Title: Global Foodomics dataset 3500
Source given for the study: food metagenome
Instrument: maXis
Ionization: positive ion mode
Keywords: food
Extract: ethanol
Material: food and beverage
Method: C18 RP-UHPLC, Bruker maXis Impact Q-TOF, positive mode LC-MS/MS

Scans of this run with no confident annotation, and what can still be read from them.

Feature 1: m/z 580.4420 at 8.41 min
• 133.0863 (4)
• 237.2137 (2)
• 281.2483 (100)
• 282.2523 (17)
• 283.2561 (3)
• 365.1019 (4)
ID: C30H62NO9+; most likely C30H58O9 as [M+NH4]+. No structure assigned. Confidence 0.87.
Structure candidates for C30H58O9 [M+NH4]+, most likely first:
  CCCCCCC=CCCCCCCCC(=O)OCCOCCOCCOCCOCCOCCOCCO (in silico), p=0.20
  none of these, p=0.80
Assigned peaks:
  m/z 133.0863 C6H13O3+
  m/z 281.2483 C18H33O2+

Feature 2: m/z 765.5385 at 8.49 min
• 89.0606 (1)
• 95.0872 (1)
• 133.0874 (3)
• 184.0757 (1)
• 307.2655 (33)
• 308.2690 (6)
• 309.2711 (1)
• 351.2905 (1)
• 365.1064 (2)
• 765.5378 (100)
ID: Ion formula probably C42H79NaO8P+. Another ion of the same compound would help confirm this.

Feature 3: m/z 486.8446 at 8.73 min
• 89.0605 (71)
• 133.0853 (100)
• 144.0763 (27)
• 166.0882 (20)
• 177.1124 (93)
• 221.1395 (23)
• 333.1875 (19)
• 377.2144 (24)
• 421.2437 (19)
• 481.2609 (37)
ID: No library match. No formula scored well.

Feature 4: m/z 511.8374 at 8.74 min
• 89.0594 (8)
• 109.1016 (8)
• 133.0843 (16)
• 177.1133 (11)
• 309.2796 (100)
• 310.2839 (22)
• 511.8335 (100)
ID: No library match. No formula scored well. Small ions: 109.1016 C8H13+, 89.0594 C4H9O2+.

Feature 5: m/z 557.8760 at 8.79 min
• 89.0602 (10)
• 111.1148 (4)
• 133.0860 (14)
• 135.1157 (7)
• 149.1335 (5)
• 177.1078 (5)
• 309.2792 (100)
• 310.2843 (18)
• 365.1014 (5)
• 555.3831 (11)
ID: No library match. No formula scored well. Small ions: 133.0860 C6H13O3+, 89.0602 C4H9O2+.

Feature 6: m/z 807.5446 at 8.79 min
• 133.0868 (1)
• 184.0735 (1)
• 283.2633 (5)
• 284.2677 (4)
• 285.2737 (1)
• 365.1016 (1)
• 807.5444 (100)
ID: [M+Na]+ of C40H80O14; a weak lead is CCCCCCCCCCCCCCCC(=O)OCCOCCOCCOCCOCCOCCOCCOCCOCCOCCOCCOCCO or something close to it. Confidence 0.62.
Assigned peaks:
  m/z 133.0868 C6H13O3+
  m/z 184.0735 C9H12O4+•
  m/z 283.2633 C18H35O2+
  m/z 807.5444 C40H80NaO14+ (precursor)

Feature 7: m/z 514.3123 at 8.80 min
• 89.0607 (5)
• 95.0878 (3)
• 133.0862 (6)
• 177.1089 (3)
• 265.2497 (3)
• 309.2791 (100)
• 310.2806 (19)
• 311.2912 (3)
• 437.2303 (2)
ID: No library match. Candidate ion formulas, none certain: C25H44N3O8+, score 0.11. Small ions: 133.0862 C6H13O3+.

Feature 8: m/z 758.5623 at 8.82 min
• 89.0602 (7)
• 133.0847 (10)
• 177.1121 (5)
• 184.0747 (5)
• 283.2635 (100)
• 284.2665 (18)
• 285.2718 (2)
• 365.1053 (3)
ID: [M+NH4]+ of C38H76O13; probably CCCCCCCCCCCCCCCC(=O)OCCOCCOCCOCCOCCOCCOCCOCCOCCOCCOCCO or a near isomer. Class: Fatty Acyls. Confidence 0.72.
Structure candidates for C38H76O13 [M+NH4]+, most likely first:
  CCCCCCCCCCCCCCCC(=O)OCCOCCOCCOCCOCCOCCOCCOCCOCCOCCOCCO, p=0.72
  none of these, p=0.28
Assigned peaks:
  m/z 89.0602 C4H9O2+
  m/z 177.1121 C8H17O4+
  m/z 283.2635 C18H35O2+

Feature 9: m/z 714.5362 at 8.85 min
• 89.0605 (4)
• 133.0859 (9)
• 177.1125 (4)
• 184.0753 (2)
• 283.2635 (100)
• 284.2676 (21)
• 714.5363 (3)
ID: [M+NH4]+ of C36H72O12; probably CCCCCCCCCCCCCCCC(=O)OCCOCCOCCOCCOCCOCCOCCOCCOCCOCCO or a near isomer. Class: Fatty Acyls. Confidence 0.74.
Structure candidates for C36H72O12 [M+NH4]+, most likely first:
  CCCCCCCCCCCCCCCC(=O)OCCOCCOCCOCCOCCOCCOCCOCCOCCOCCO, p=0.74
  none of these, p=0.26
Assigned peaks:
  m/z 89.0605 C4H9O2+
  m/z 133.0859 C6H13O3+
  m/z 177.1125 C8H17O4+
  m/z 283.2635 C18H35O2+
  m/z 714.5363 C36H76NO12+ (precursor)

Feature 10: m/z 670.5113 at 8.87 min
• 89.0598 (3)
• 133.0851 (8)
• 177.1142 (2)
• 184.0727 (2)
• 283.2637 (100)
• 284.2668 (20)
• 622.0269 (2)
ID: [M+NH4]+ of C34H68O11; probably CCCCCCCCCCCCCCCC(=O)OCCOCCOCCOCCOCCOCCOCCOCCOCCO or a near isomer. Class: Fatty Acyls. Confidence 0.71.
Structure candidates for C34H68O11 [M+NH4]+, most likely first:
  CCCCCCCCCCCCCCCC(=O)OCCOCCOCCOCCOCCOCCOCCOCCOCCO, p=0.71
  none of these, p=0.29
Assigned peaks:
  m/z 283.2637 C18H35O2+

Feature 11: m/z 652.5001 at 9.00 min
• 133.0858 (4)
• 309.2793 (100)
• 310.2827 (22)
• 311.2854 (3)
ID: [M+NH4]+ of C34H66O10; a weak lead is CCCCCCCCC=CCCCCCCCC(=O)OCCOCCOCCOCCOCCOCCOCCOCCO or something close to it. Class: Fatty Acyls. Confidence 0.58.
Structure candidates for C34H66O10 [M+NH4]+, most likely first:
  CCCCCCCCC=CCCCCCCCC(=O)OCCOCCOCCOCCOCCOCCOCCOCCO, p=0.58
  none of these, p=0.42
Assigned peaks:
  m/z 309.2793 C20H37O2+

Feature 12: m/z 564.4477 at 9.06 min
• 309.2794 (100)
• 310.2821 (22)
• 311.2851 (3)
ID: Ion formula probably C30H62NO8+. Confidence 0.83.
Assigned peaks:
  m/z 309.2794 C20H37O2+

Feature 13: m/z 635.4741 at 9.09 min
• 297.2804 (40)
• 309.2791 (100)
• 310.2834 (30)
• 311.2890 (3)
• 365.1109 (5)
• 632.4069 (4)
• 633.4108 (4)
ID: [M+H]+ of C34H66O10; a weak lead is CCCCCCCCC=CCCCCCCCC(=O)OCCOCCOCCOCCOCCOCCOCCOCCO or something close to it. Confidence 0.50.
Structure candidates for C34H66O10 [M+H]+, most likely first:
  CCCCCCCCC=CCCCCCCCC(=O)OCCOCCOCCOCCOCCOCCOCCOCCO, p=0.50
  none of these, p=0.50
Assigned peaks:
  m/z 297.2804 C19H37O2+
  m/z 309.2791 C20H37O2+

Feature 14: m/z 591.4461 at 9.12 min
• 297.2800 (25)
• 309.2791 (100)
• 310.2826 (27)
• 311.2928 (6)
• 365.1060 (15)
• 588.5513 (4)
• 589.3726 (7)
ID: Ion formula probably C32H63O9+. Another ion of the same compound would help confirm this. Confidence 0.82.
Assigned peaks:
  m/z 297.2800 C19H37O2+
  m/z 309.2791 C20H37O2+

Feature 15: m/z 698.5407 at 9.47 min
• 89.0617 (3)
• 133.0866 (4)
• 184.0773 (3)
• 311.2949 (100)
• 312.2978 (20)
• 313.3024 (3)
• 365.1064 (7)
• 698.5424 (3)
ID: [M+NH4]+ of C36H72O11; a weak lead is CCCCCCCCCCCCCCCCCC(=O)OCCOCCOCCOCCOCCOCCOCCOCCOCCO or something close to it. Class: Fatty Acyls. Confidence 0.69.
Structure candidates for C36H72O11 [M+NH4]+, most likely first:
  CCCCCCCCCCCCCCCCCC(=O)OCCOCCOCCOCCOCCOCCOCCOCCOCCO, p=0.69
  none of these, p=0.31
Assigned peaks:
  m/z 311.2949 C20H39O2+
  m/z 698.5424 C36H76NO11+ (precursor)
